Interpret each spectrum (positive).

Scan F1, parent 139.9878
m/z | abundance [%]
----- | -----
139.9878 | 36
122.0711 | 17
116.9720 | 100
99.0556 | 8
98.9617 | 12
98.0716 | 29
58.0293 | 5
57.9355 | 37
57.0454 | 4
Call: Reads as inorganic or metal-containing ion. This scan alone may not settle the call. Observed at 255 s.

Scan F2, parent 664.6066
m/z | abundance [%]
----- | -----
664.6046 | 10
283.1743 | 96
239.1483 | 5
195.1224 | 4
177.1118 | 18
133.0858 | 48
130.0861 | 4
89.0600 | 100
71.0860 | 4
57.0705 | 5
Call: Best ion formula, uncertain: C38H82NO7+. Observed at 258 s.
Ranked candidates for C38H78O7 [M+NH4]+: CCCCCCCCCCCCCOCCOCCOCCOCCOCCOCCOCCCCCCCCCCCCC (0.13); CCCCCCCCCCCCCCCCCCCCCCCCCCOCCOCCOCCOCCOCCOCCO (in silico) (0.06); other (0.81)
Annotated peaks: 664.6046 precursor; 283.1743 C12H27O7+; 239.1483 C10H23O6+; 195.1224 C8H19O5+; 57.0705 C4H9+

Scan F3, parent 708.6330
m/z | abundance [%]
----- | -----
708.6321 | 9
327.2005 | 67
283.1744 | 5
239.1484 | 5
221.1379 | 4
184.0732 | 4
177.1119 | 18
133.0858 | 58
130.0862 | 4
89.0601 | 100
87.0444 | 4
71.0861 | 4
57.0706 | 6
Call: Best ion formula, uncertain: C40H86NO8+. Observed at 255 s.
Ranked candidates for C40H82O8 [M+NH4]+: CCCCCCCCCCCCCCCCCCCCCCCCCCOCCOCCOCCOCCOCCOCCOCCO (in silico) (0.18); other (0.82)
Annotated peaks: 708.6321 precursor; 327.2005 C14H31O8+; 283.1744 C12H27O7+; 239.1484 C10H23O6+; 87.0444 C4H7O2+; 57.0706 C4H9+

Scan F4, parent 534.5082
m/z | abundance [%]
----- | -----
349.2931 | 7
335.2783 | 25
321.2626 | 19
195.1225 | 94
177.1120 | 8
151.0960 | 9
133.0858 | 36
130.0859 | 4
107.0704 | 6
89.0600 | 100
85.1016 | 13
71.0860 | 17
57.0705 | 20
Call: Ion C31H68NO5+, likely [M+NH4]+ of C31H64O5; structure open. Observed at 255 s.
Ranked candidates for C31H64O5 [M+NH4]+: CCCCCCCCCCCCCCCCCCCCCCCOCCOCCOCCOCCO (in silico) (0.15); 1-[2-[2-[2-(2-decoxyethoxy)ethoxy]ethoxy]ethoxy]tridecane, CCCCCCCCCCCCCOCCOCCOCCOCCOCCCCCCCCCC (0.06); CCCCCCCCCCCCOCCOCCOCCOCCOCCCCCCCCCCC (in silico) (0.03); other (0.76)
Annotated peaks: 335.2783 C18H39O5+; 321.2626 C17H37O5+; 195.1225 C8H19O5+; 151.0960 C6H15O4+; 107.0704 C4H11O3+; 85.1016 C6H13+; 71.0860 C5H11+; 57.0705 C4H9+

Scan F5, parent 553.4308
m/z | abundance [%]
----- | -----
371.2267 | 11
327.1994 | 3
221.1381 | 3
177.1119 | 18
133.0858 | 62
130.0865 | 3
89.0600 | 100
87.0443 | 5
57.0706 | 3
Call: Ion C29H61O9+, likely [M+H]+ of C29H60O9; structure open. Observed at 256 s.
Ranked candidates for C29H60O9 [M+H]+: CCCCCCCCCCCC(C)OCCOCCOCCOCCOCCOCCOCCOCCO (0.14); CCCCCCCCCCCCCOCCOCCOCCOCCOCCOCCOCCOCCO (0.11); other (0.75)
Annotated peaks: 371.2267 C16H35O9+; 177.1119 C8H17O4+; 89.0600 C4H9O2+; 87.0443 C4H7O2+

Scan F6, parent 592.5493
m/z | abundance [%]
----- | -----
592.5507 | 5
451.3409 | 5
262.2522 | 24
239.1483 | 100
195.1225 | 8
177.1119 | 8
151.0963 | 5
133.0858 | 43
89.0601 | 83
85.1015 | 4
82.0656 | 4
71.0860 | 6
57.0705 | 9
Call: Best ion formula, uncertain: C34H74NO6+. Observed at 256 s.
Annotated peaks: 592.5507 precursor; 262.2522 C18H32N+; 239.1483 C10H23O6+; 195.1225 C8H19O5+; 151.0963 C6H15O4+; 71.0860 C5H11+; 57.0705 C4H9+

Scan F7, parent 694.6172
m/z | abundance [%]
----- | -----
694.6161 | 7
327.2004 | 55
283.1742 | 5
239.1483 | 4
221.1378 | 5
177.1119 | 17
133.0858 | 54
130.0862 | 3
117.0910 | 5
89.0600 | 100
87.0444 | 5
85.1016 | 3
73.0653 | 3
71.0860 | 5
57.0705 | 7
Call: Low-mass fragments fit 89.0600 C4H9O2+, 71.0860 C5H11+, 57.0705 C4H9+. Commonly read as 89.0600 (polyethylene glycol unit), though other structures fit. Formula: undetermined. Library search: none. Observed at 257 s.

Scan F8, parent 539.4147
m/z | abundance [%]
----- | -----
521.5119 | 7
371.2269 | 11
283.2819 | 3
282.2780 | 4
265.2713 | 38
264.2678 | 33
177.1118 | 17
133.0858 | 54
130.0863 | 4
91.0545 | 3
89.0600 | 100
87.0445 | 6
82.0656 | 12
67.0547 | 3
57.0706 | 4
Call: [M+H]+ of C28H58O9; a weak lead is Octaethylene glycol monododecyl ether, CCCCCCCCCCCCOCCOCCOCCOCCOCCOCCOCCOCCO or something close to it. Observed at 257 s.
Ranked candidates for C28H58O9 [M+H]+: Octaethylene glycol monododecyl ether, CCCCCCCCCCCCOCCOCCOCCOCCOCCOCCOCCOCCO (0.65); other (0.35)
Annotated peaks: 371.2269 C16H35O9+; 177.1118 C8H17O4+; 89.0600 C4H9O2+; 87.0445 C4H7O2+; 57.0706 C4H9+

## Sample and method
MS platform: q-exactive plus
Study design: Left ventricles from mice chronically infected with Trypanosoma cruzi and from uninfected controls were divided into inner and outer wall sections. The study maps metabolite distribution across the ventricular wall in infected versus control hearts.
Sample: run type: pooled QC
Dataset: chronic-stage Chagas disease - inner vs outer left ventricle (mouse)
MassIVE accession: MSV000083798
